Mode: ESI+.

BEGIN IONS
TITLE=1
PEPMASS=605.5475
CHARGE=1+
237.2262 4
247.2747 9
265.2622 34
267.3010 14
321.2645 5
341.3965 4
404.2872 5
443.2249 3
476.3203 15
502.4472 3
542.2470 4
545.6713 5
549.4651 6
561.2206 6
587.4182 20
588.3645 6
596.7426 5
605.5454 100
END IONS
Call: The ion is C39H73O4+. This scan alone may not settle the call. tR 2029 s.

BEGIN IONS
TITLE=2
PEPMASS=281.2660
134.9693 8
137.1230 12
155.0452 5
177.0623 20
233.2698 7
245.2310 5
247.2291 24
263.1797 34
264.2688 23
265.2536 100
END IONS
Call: Tentative composition C18H34NO+. The selected precursor is its M+1 isotope peak. tR 2034 s.

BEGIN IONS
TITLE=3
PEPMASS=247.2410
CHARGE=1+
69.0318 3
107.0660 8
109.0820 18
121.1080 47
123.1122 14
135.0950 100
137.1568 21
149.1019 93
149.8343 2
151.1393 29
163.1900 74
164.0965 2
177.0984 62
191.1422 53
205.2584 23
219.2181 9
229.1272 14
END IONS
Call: The ion is C18H31+. This scan alone may not settle the call. Much of the strong signal is not assigned to this ion. tR 2101 s.

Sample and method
Species: Mus musculus
Mass spectrometer: LTQ Orbitrap Velos
Run details: treatment: wild-type West Nile virus; method: LC-MS/MS lipidomics, positive mode, C18 150 mm; time: 4 days; material: brain cortex; extract: MPLEx chloroform/methanol, lipid phase; strain: C57BL/6J
Dataset: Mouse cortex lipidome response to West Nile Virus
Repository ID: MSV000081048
